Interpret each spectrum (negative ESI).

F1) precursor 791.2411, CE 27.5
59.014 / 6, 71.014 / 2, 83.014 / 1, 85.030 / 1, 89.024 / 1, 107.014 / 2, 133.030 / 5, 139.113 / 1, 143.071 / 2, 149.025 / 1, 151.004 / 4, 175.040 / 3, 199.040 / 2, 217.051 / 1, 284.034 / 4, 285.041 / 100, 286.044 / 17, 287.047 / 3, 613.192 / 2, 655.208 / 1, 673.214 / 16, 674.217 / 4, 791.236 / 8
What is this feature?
Best ion formula, uncertain: C37H43O19-.
Assigned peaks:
  791.236: precursor
  673.214: C33H37O15- (loss of C4H6O4)
  285.041: C15H9O6-
  133.030: C8H5O2-
  59.014: C2H3O2-

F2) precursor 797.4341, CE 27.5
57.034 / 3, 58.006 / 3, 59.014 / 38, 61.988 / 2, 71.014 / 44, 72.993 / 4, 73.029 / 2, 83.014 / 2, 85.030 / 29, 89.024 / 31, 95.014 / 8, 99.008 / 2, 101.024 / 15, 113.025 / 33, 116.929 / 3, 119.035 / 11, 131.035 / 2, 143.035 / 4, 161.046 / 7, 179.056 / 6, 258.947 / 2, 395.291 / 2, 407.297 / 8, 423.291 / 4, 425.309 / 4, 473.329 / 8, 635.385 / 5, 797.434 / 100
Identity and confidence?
Likely formula C41H66O15 ([M-H]-, ion C41H65O15-). Likely class: Steroids and steroid derivatives.
Assigned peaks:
  797.434: precursor
  473.329: C29H45O5-
  423.291: C28H39O3-
  407.297: C28H39O2-
  179.056: C6H11O6-
  161.046: C6H9O5-
  143.035: C6H7O4-
  131.035: C5H7O4-
  119.035: C4H7O4-
  113.025: C5H5O3-
  101.024: C4H5O3-
  99.008: C4H3O3-
  95.014: C5H3O2-
  89.024: C3H5O3-
  85.030: C4H5O2-
  83.014: C4H3O2-
  73.029: C3H5O2-
  72.993: C2HO3-
  71.014: C3H3O2-
  59.014: C2H3O2-
  57.034: C3H5O-

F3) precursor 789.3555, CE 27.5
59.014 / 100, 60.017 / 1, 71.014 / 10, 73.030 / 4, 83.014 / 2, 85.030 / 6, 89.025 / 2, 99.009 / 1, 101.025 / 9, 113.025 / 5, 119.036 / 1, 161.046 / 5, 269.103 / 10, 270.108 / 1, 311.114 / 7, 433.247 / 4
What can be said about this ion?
Likely formula C36H56O16 ([M+HCOO]-, ion C37H57O18-).
Assigned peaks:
  311.114: C15H19O7-
  269.103: C13H17O6-
  161.046: C6H9O5-
  113.025: C5H5O3-
  101.025: C4H5O3-
  85.030: C4H5O2-
  73.030: C3H5O2-
  71.014: C3H3O2-
  59.014: C2H3O2-

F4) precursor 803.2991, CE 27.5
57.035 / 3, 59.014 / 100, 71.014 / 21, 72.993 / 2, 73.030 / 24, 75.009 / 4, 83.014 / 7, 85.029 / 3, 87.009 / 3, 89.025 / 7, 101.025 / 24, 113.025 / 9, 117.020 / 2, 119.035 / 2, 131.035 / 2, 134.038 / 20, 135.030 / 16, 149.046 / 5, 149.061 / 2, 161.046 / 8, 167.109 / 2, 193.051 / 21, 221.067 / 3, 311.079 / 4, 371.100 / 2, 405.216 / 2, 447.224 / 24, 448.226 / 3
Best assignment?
Best ion formula, uncertain: C36H51O20-.
Assigned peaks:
  447.224: C21H35O10-
  193.051: C10H9O4-
  161.046: C6H9O5-
  149.046: C5H9O5-
  135.030: C4H7O5-
  134.038: C8H6O2-•
  113.025: C5H5O3-
  101.025: C4H5O3-
  89.025: C3H5O3-
  83.014: C4H3O2-
  75.009: C2H3O3-
  73.030: C3H5O2-
  71.014: C3H3O2-
  59.014: C2H3O2-

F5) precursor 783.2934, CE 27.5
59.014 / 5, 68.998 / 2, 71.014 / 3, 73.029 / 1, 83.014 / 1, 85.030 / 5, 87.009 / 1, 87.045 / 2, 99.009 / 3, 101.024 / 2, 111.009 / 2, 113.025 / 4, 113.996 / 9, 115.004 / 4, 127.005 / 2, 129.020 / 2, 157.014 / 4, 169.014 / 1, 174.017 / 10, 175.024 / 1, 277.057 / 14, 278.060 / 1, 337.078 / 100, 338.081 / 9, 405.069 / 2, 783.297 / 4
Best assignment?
Best ion formula, uncertain: C33H51O21-.
Assigned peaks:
  783.297: precursor
  337.078: C12H17O11-
  277.057: C10H13O9-
  113.025: C5H5O3-
  85.030: C4H5O2-
  59.014: C2H3O2-

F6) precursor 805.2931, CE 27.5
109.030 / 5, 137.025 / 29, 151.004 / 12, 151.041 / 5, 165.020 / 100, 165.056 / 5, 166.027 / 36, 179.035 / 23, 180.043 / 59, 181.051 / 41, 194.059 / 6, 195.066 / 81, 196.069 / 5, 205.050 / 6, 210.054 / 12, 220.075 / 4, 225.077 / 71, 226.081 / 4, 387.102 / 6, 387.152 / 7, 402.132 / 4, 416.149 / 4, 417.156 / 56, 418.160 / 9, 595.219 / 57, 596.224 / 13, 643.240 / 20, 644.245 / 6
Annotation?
[M-H]- of C39H50O18; a weak lead is COc1cc(C(O)C(CO)Oc2c(OC)cc(C3OCC4C(c5cc(OC)c(OC6OC(CO)C(O)C(O)C6O)c(OC)c5)OCC34)cc2OC)cc(OC)c1O or something close to it. Likely class: Lignan glycosides.
Assigned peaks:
  643.240: C33H39O13- (loss of C6H10O5)
  595.219: C32H35O11-
  417.156: C22H25O8-
  387.152: C14H27O12-
  387.102: C27H15O3-
  225.077: C11H13O5-
  210.054: C10H10O5-•
  205.050: C11H9O4-
  195.066: C10H11O4-
  181.051: C9H9O4-
  180.043: C9H8O4-•
  179.035: C9H7O4-
  166.027: C8H6O4-•
  165.056: C9H9O3-
  165.020: C8H5O4-
  151.041: C8H7O3-
  137.025: C7H5O3-
  109.030: C6H5O2-

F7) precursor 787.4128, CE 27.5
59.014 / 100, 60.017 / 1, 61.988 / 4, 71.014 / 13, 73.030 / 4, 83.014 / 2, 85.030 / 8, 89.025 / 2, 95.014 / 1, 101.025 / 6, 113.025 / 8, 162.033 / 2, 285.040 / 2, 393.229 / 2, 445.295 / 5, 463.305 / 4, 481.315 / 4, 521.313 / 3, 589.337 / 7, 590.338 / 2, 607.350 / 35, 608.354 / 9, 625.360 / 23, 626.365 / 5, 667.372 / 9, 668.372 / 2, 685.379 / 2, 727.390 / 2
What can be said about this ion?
Losses from the precursor: C6H10O5 to 625.360, C6H12O6 to 607.350. Small ions: 113.025 C5H5O3-, 101.025 C4H5O3-, 85.030 C4H5O2-, 71.014 C3H3O2-, 59.014 C2H3O2-. Formula: undetermined. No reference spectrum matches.

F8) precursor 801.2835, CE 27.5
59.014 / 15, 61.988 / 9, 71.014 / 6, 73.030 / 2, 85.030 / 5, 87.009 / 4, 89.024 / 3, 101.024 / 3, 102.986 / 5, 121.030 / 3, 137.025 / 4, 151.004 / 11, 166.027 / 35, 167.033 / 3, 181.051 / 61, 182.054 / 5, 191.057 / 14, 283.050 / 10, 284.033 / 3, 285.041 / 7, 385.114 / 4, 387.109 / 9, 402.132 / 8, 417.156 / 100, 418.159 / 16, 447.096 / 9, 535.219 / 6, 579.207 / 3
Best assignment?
[M+CH3COO]- of C34H46O18; a weak lead is Eleutheroside E, COc1cc(C2OCC3C(c4cc(OC)c(OC5OC(CO)C(O)C(O)C5O)c(OC)c4)OCC23)cc(OC)c1OC1OC(CO)C(O)C(O)C1O or something close to it. Likely class: Lignan glycosides.
Assigned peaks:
  535.219: C27H35O11-
  447.096: C21H19O11-
  417.156: C22H25O8-
  387.109: C20H19O8-
  285.041: C15H9O6-
  191.057: C7H11O6-
  181.051: C9H9O4-
  166.027: C8H6O4-•
  137.025: C7H5O3-
  85.030: C4H5O2-
  71.014: C3H3O2-
  59.014: C2H3O2-
Possible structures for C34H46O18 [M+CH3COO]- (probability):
  52% Eleutheroside E, COc1cc(C2OCC3C(c4cc(OC)c(OC5OC(CO)C(O)C(O)C5O)c(OC)c4)OCC23)cc(OC)c1OC1OC(CO)C(O)C(O)C1O
  48% something else

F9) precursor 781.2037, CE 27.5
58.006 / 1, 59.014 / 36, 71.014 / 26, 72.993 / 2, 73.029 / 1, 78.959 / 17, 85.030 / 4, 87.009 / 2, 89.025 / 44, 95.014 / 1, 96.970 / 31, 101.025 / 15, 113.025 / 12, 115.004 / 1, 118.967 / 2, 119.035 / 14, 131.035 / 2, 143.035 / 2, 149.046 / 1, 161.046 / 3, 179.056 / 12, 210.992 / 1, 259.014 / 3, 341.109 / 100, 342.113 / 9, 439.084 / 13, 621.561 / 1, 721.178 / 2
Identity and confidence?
Small ions: 119.035 C4H7O4-, 113.025 C5H5O3-, 101.025 C4H5O3-, 89.025 C3H5O3-, 71.014 C3H3O2-, 59.014 C2H3O2-. Often a marker: 89.025 (lactate); isomers are possible. Formula: undetermined. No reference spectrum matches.

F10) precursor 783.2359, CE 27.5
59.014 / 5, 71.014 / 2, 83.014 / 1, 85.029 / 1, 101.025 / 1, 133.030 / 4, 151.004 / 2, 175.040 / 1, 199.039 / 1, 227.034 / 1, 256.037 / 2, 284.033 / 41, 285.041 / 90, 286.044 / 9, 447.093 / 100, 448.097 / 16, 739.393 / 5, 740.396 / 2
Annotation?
Best ion formula, uncertain: C35H43O20-.
Assigned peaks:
  447.093: C21H19O11-
  285.041: C15H9O6-
  284.033: C15H8O6-•
  59.014: C2H3O2-

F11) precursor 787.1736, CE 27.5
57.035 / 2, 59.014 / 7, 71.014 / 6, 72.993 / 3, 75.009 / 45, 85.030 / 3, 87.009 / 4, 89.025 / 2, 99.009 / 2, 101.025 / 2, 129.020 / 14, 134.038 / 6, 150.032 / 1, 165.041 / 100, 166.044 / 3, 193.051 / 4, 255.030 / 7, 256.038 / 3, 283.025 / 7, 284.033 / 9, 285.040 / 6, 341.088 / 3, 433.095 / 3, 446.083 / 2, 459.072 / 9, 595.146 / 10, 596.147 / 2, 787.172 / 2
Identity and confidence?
Best ion formula, uncertain: C36H35O20-.
Assigned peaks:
  787.172: precursor
  595.146: C30H27O13- (loss of C6H8O7)
  459.072: C25H15O9-
  165.041: C5H9O6-
  129.020: C5H5O4-
  75.009: C2H3O3-
  71.014: C3H3O2-
  59.014: C2H3O2-

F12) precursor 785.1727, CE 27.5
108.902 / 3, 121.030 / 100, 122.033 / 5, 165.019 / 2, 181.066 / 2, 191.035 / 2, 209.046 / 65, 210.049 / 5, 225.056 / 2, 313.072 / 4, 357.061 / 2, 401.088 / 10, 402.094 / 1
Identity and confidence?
Tentatively O=C(O)c1ccc(C(=O)OCCOC(=O)c2ccc(C(=O)OCCOC(=O)c3ccc(C(=O)OCCOC(=O)c4ccc(C(=O)OCCO)cc4)cc3)cc2)cc1 (C40H34O17, [M-H]-).
Assigned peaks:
  401.088: C20H17O9-
  209.046: C10H9O5-
  121.030: C7H5O2-
Possible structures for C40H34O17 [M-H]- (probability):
  67% O=C(O)c1ccc(C(=O)OCCOC(=O)c2ccc(C(=O)OCCOC(=O)c3ccc(C(=O)OCCOC(=O)c4ccc(C(=O)OCCO)cc4)cc3)cc2)cc1
  33% something else

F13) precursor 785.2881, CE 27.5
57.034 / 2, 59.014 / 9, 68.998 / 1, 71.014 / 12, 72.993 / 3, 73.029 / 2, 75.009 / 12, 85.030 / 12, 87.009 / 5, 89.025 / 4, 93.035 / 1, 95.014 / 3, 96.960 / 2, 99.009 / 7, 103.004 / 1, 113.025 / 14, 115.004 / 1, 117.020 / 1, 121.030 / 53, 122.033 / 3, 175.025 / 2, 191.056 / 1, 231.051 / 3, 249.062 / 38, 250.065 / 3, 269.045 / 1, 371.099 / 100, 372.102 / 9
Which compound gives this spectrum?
Best ion formula, uncertain: C36H49O19-.
Assigned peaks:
  371.099: C16H19O10-
  249.062: C9H13O8-
  121.030: C7H5O2-
  113.025: C5H5O3-
  99.009: C4H3O3-
  87.009: C3H3O3-
  85.030: C4H5O2-
  75.009: C2H3O3-
  71.014: C3H3O2-
  59.014: C2H3O2-

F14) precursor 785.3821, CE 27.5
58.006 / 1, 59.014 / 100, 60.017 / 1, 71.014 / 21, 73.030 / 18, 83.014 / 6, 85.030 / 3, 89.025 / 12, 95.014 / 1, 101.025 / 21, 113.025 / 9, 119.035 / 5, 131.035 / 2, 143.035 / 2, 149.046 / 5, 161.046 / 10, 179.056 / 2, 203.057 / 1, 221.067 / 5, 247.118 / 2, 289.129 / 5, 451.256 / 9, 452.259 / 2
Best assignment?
Small ions: 161.046 C6H9O5-, 149.046 C5H9O5-, 119.035 C4H7O4-, 113.025 C5H5O3-, 101.025 C4H5O3-, 89.025 C3H5O3-, 83.014 C4H3O2-, 73.030 C3H5O2-, 71.014 C3H3O2-, 59.014 C2H3O2-. Formula: undetermined. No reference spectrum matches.

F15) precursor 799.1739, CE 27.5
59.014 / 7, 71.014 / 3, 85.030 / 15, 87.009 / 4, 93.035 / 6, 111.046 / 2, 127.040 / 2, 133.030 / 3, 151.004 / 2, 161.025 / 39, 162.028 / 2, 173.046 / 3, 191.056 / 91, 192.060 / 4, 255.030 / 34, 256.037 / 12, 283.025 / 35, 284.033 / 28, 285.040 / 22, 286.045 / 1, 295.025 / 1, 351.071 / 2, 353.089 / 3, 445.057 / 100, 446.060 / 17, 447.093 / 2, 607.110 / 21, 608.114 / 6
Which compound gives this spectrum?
Best ion formula, uncertain: C37H35O20-.
Assigned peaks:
  607.110: C30H23O14- (loss of C7H12O6)
  445.057: C24H13O9-
  285.040: C15H9O6-
  284.033: C15H8O6-•
  191.056: C7H11O6-
  161.025: C9H5O3-
  93.035: C6H5O-
  87.009: C3H3O3-
  85.030: C4H5O2-
  59.014: C2H3O2-

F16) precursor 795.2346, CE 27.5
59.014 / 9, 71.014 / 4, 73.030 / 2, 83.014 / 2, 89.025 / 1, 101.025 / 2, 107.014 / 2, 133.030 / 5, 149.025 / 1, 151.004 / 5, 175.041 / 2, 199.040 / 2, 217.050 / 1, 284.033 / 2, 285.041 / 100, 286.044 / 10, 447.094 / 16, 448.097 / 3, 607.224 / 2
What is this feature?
Likely formula C36H44O20 ([M-H]-, ion C36H43O20-).
Assigned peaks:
  447.094: C21H19O11-
  285.041: C15H9O6-
  133.030: C8H5O2-
  59.014: C2H3O2-

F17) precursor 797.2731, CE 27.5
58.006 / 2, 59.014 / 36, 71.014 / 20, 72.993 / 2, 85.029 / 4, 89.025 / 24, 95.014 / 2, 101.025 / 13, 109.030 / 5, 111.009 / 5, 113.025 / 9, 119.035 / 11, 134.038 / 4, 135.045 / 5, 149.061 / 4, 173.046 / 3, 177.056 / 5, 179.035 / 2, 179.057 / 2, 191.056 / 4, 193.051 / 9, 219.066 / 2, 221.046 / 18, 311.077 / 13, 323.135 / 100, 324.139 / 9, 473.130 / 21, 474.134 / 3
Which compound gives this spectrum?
Small ions: 119.035 C4H7O4-, 113.025 C5H5O3-, 101.025 C4H5O3-, 89.025 C3H5O3-, 71.014 C3H3O2-, 59.014 C2H3O2-. Often a marker: 89.025 (lactate); isomers are possible. Formula: undetermined. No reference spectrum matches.

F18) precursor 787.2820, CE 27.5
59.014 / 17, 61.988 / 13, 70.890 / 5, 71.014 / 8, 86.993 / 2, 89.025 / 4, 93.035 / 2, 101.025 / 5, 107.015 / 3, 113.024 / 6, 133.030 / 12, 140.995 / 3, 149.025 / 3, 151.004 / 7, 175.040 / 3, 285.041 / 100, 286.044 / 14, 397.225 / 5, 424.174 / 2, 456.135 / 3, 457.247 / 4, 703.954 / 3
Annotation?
Small ions: 113.024 C5H5O3-, 71.014 C3H3O2-, 59.014 C2H3O2-. Formula: undetermined. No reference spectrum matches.

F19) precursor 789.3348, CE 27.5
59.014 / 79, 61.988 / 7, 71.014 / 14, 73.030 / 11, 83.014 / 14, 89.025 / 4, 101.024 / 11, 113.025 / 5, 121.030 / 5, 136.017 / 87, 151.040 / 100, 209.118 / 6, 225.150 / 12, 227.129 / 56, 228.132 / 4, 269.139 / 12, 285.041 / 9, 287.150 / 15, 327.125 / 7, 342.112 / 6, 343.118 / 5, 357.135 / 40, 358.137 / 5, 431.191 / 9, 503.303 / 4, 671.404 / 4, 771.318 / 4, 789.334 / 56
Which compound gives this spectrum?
Small ions: 101.024 C4H5O3-, 83.014 C4H3O2-, 73.030 C3H5O2-, 71.014 C3H3O2-, 59.014 C2H3O2-. Formula: undetermined. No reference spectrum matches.

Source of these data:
Organism listed for the study: Platycodon grandiflorus
Acquired on: Q Exactive
Data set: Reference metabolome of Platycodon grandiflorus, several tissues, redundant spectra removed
